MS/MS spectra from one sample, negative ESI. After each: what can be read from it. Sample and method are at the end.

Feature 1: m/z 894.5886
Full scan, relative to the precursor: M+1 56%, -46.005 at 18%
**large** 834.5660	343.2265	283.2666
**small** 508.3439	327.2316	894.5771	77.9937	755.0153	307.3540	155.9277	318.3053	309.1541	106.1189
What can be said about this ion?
Best ion formula, uncertain: C49H85NO11P-. Likely class: Glycerophospholipids. (p = 0.86). RT 419 s. Energy setting: 25.
Fragment ions: 894.5771 C49H85NO11P- precursor | 834.5660 C47H81NO9P- (loss of C2H4O2) | 508.3439 C32H46NO4- | 343.2265 C22H31O3-

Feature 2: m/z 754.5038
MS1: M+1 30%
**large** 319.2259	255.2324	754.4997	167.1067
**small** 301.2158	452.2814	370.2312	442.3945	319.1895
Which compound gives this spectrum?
The ion is C41H73NO9P-. This scan alone may not settle the call. (p = 0.96). RT 420 s. Energy setting: 25.
Fragment ions: 754.4997 C41H73NO9P- precursor | 255.2324 C16H31O2- | 167.1067 C10H15O2-

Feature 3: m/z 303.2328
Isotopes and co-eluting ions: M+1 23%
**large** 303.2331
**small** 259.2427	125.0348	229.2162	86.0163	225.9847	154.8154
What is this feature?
Best ion formula, uncertain: C20H31O2-. May be an in-source fragment. RT 421 s. Energy setting: 25.

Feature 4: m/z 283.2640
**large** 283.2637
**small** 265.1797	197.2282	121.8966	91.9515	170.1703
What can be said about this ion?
Best ion formula, uncertain: C18H35O2-. May be an in-source fragment. The spectrum may be mixed. RT 409 s. Energy setting: 25.

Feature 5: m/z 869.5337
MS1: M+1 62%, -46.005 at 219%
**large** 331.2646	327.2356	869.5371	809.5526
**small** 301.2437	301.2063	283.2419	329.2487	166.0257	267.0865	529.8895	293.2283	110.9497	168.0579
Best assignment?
The ion is C50H78O10P-. RT 412 s. Energy setting: 25.

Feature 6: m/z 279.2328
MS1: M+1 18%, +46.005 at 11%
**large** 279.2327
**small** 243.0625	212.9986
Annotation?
The ion is C18H31O2-. May be an in-source fragment. RT 419 s. Energy setting: 25.

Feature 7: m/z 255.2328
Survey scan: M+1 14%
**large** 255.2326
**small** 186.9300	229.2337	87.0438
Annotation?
Likely inorganic or metal-containing ion. This scan alone may not settle the call. (p = 0.78). RT 407 s. Energy setting: 25.

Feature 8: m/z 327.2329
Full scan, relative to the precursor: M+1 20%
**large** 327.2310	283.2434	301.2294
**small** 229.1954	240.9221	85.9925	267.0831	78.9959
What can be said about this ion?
The ion is C22H31O2-. May be an in-source fragment. RT 421 s. Energy setting: 25.

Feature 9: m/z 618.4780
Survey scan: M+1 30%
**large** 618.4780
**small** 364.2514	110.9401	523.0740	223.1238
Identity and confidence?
Ion C34H68NO6S-, likely [M-H]- of C34H69NO6S; structure open. Likely class: Fatty Acyls. This scan alone may not settle the call. (p = 0.92). RT 419 s. Energy setting: 25.
Fragment ions: 618.4780 C34H68NO6S- precursor | 364.2514 C18H38NO4S-
Ranked candidates for C34H69NO6S [M-H]-: Sulfobacin A, CC(C)CCCCCCCCCCCC(O)CC(=O)NC(CS(=O)(=O)O)C(O)CCCCCCCCCCCC(C)C 35% | none of these 65%

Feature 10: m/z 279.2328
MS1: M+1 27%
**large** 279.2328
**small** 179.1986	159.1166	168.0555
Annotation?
Best ion formula, uncertain: C18H31O2-. May be an in-source fragment. RT 404 s. Energy setting: 25.

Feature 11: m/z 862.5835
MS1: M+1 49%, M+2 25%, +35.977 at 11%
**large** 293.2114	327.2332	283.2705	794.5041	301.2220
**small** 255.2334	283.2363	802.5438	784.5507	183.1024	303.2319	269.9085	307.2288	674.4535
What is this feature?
Ion C45H85NO12P-, likely [M+HCOO]- of C44H84NO10P; structure open. Likely class: Glycerophospholipids. This scan alone may not settle the call. (p = 0.83). RT 420 s. Energy setting: 25.
Fragment ions: 784.5507 C43H79NO9P- (loss of C2H6O3) | 674.4535 C36H67O9P-• | 327.2332 C22H31O2- | 303.2319 C20H31O2- | 293.2114 C18H29O3- | 255.2334 C16H31O2- | 183.1024 C10H15O3-

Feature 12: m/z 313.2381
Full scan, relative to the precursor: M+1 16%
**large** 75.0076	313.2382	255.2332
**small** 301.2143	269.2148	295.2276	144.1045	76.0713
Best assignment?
Ion C18H33O4-, likely [M-H]- of C18H34O4; structure open. RT 414 s. Energy setting: 25.

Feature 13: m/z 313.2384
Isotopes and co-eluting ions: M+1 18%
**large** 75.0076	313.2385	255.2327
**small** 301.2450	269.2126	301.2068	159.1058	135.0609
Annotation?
Ion C18H33O4-, likely [M-H]- of C18H34O4; structure open. RT 407 s. Energy setting: 25.

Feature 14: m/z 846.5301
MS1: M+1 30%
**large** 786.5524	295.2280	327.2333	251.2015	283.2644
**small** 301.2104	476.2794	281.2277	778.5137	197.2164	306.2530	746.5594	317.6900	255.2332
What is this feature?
The ion is C47H77NO10P-. Likely class: Glycerophospholipids. This scan alone may not settle the call. (p = 0.93). RT 406 s. Energy setting: 25.
Fragment ions: 476.2794 C30H38NO4- | 327.2333 C22H31O2- | 295.2280 C18H31O3- | 283.2644 C18H35O2- | 281.2277 C21H29- | 255.2332 C16H31O2- | 251.2015 C16H27O2-

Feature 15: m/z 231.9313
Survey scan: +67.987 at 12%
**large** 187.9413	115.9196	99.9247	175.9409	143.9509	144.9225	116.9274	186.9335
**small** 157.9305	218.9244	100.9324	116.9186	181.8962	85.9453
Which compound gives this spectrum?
Likely inorganic or metal-containing ion. (p = 0.80). RT 408 s. Energy setting: 25.

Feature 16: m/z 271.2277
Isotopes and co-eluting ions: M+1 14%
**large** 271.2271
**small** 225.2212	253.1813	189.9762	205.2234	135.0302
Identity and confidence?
The ion is C16H31O3-. RT 410 s. Energy setting: 25.

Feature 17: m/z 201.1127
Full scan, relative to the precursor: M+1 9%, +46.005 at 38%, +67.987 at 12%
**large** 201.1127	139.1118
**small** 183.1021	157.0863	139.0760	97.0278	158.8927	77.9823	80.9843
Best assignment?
Tentatively Sebacic acid, O=C(O)CCCCCCCCC(=O)O or a related isomer (C10H18O4, [M-H]-). Likely class: Fatty Acyls. (p = 0.59). RT 406 s. Energy setting: 25.
Fragment ions: 201.1127 C10H17O4- precursor | 183.1021 C10H15O3- (loss of H2O) | 157.0863 C8H13O3- (loss of C2H4O) | 139.1118 C9H15O- (loss of CH2O3) | 139.0760 C8H11O2- (loss of C2H6O2)
Ranked candidates for C10H18O4 [M-H]-: Sebacic acid, O=C(O)CCCCCCCCC(=O)O 24% | none of these 76%

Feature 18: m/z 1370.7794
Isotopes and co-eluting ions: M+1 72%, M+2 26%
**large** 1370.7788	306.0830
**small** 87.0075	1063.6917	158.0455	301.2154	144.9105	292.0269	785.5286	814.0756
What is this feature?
The ion is C65H116N3O27-. Likely class: Sphingolipids. This scan alone may not settle the call. (p = 0.90). RT 422 s. Energy setting: 25.
Fragment ions: 1370.7788 C65H116N3O27- precursor | 306.0830 C11H16NO9- | 301.2154 C18H27N3O-• | 292.0269 C4H10N3O12- | 158.0455 C6H8NO4-

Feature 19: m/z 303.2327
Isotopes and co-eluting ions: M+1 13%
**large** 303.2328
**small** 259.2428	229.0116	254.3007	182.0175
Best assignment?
Best ion formula, uncertain: C20H31O2-. May be an in-source fragment. RT 405 s. Energy setting: 25.

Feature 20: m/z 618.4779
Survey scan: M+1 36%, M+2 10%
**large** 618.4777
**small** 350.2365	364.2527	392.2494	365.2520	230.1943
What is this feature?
Best ion formula, uncertain: C34H68NO6S-. (p = 0.80). RT 405 s. Energy setting: 25.
Fragment ions: 618.4777 C34H68NO6S- precursor | 364.2527 C18H38NO4S- | 350.2365 C17H36NO4S- | 230.1943 C13H28NS-
Ranked candidates for C34H69NO6S [M-H]-: Sulfobacin A, CC(C)CCCCCCCCCCCC(O)CC(=O)NC(CS(=O)(=O)O)C(O)CCCCCCCCCCCC(C)C 42% | CCCCCCCCCCCCCCCC(O)C(=O)NC(CS(=O)(=O)O)C(O)CCCCCCCCCCCCCC 7% | CCCCCCCCCCCCCCCC(O)C(CS(=O)(=O)O)NC(=O)C(O)CCCCCCCCCCCCCC 5% | none of these 46%

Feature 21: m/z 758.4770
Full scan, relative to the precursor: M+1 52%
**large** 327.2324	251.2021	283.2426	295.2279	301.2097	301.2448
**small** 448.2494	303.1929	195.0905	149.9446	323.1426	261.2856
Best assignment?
Tentatively the lipid PE 38:8 (C43H70NO8P, [M-H]-). (p = 0.59). RT 423 s. Energy setting: 25.
Fragment ions: 448.2494 C28H34NO4- | 327.2324 C22H31O2- | 295.2279 C18H31O3- | 283.2426 C21H31- | 251.2021 C16H27O2- | 195.0905 C10H13NO3-•

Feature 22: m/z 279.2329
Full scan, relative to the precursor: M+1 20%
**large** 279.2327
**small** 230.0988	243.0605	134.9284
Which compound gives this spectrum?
Best ion formula, uncertain: C18H31O2-. May be an in-source fragment. RT 411 s. Energy setting: 25.

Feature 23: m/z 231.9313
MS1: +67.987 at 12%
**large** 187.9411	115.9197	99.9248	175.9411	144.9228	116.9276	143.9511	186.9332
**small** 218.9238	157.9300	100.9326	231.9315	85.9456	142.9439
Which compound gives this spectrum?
Likely inorganic or metal-containing ion. (p = 0.80). RT 415 s. Energy setting: 25.

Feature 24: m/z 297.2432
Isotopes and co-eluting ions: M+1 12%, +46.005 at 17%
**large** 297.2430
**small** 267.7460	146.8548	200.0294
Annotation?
Best ion formula, uncertain: C18H33O3-. This scan alone may not settle the call. RT 419 s. Energy setting: 25.

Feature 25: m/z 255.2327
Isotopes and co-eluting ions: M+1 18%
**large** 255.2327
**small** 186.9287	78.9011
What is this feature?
Best ion formula, uncertain: C16H31O2-. This scan alone may not settle the call. RT 421 s. Energy setting: 25.

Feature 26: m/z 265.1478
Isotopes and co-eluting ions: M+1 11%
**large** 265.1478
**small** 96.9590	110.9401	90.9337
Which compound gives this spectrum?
Best ion formula, uncertain: C12H25O4S-. RT 413 s. Energy setting: 25.

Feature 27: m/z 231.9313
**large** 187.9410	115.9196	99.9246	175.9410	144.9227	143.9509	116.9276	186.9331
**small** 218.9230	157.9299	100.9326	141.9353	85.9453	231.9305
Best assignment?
Likely inorganic or metal-containing ion. (p = 0.80). RT 422 s. Energy setting: 25.

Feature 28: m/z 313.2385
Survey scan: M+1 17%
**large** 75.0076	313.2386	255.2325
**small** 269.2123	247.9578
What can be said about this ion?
Ion C18H33O4-, likely [M-H]- of C18H34O4; structure open. RT 421 s. Energy setting: 25.

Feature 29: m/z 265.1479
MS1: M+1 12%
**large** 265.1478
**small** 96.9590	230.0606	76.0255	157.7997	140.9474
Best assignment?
Best ion formula, uncertain: C12H25O4S-. RT 420 s. Energy setting: 25.

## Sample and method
Organism or sample type: Mus musculus
Acquired on: Thermo Q Exactive Plus Orbitrap
Material: liver
Method: negative mode, reversed phase C18
Time: 3 h NAC
Genotype: wild type
Treatment: 24 h fasting then N-acetylcysteine
Data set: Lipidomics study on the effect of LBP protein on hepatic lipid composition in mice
